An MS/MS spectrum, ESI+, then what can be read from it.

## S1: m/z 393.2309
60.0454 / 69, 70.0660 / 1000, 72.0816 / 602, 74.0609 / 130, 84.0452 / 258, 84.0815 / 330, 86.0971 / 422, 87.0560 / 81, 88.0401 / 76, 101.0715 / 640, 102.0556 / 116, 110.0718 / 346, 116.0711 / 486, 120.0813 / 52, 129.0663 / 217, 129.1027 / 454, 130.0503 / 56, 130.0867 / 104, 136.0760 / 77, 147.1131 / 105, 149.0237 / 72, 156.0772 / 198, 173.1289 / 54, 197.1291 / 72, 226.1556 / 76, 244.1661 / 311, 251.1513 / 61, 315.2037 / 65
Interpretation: Low-mass fragments fit 116.0711 C5H10NO2+, 101.0715 C4H9N2O+, 86.0971 C5H12N+, 72.0816 C4H10N+, 70.0660 C4H8N+. Observed at 7.3 min.

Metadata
Species: Mus musculus
Instrument: Q-Exactive
Study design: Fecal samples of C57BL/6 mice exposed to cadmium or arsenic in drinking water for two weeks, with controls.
Strain: C57BL/6
Time: 2 weeks exposure
Material: feces
Method: nanoLC Q-Exactive positive DDA
Medium: drinking water
Dataset: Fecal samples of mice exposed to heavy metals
